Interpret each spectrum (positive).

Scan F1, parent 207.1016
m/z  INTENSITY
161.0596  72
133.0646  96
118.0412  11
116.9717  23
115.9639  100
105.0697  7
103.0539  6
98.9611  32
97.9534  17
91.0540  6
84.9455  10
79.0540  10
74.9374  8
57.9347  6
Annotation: Tentative composition C12H15O3+. Another ion of the same compound would help confirm this. Some main peaks are unassigned, so the spectrum may be mixed. Retention time: 9.3 min.

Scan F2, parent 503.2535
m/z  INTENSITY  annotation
395.9023  3
358.9845  2
331.2532  3
307.1449  4
256.0967  4
230.1181  38  C14H16NO2+
207.0655  14  C11H11O4+
191.0703  4  C11H11O3+
161.0595  100  C10H9O2+
150.0547  9  C8H8NO2+
133.0647  4
98.9814  2
84.0804  3
Annotation: Tentative composition C30H35N2O5+. Another ion of the same compound would help confirm this. Retention time: 9.3 min.

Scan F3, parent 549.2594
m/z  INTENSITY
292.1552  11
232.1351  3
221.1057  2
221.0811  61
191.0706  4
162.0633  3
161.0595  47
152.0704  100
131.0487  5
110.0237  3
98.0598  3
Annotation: Formula candidates: C23H41N4O9S+, score 0.09. Fragments with one fitting formula: 152.0704 C8H10NO2+. Retention time: 9.3 min.

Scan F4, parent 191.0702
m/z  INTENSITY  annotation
163.0764  83
148.0529  100
147.0450  26
133.0291  54  C8H5O2+ (C3H6O lost)
132.0577  85
120.0576  40  C8H8O+•
119.0498  78  C8H7O+ (C3H4O2 lost)
118.0420  26  C8H6O+•
105.0703  39  C8H9+ (C3H2O3 lost)
105.0340  31  C7H5O+ (C4H6O2 lost)
103.0546  65  C8H7+ (C3H4O3 lost)
91.0546  70  C7H7+
79.0545  46  C6H7+
55.9346  29
Annotation: Composition C11H11O3+; not identified further. May be an in-source fragment. Retention time: 9.3 min.

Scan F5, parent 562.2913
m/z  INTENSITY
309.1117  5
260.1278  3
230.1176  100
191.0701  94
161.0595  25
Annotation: Formula candidates: C32H40N3O6+, score 0.44. Retention time: 9.4 min.

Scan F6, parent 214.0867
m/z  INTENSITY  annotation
131.0498  100  C9H7O+ (C4H5NO lost)
110.0606  6  C6H8NO+
103.0547  44  C8H7+
84.0811  15
82.0654  4  C5H8N+
82.0290  5  C4H4NO+
67.0545  2
55.9346  4
Annotation: Tentative composition C13H12NO2+. A better scan would help confirm this. Retention time: 9.5 min.

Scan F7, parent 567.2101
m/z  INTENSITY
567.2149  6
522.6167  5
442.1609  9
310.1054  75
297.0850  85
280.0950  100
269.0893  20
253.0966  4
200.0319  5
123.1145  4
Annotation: Formula candidates: C31H32N2NaO7+, score 0.28. Retention time: 9.5 min.

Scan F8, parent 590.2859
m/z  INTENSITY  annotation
432.3289  4
344.9147  4
178.0500  100  C9H8NO3+
161.0595  6  C10H9O2+
150.0548  31  C8H8NO2+
87.8831  3
81.0332  40  C5H5O+
Annotation: Tentative composition C33H40N3O7+. Retention time: 9.5 min.

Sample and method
Source: Piper
MS platform: Orbitrap ID-X
Preparation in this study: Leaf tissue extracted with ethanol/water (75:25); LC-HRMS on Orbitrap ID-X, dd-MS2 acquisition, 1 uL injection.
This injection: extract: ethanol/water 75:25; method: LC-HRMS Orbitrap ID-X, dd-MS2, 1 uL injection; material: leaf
Dataset: Piper Plants LC-HRMS Screening
Accession: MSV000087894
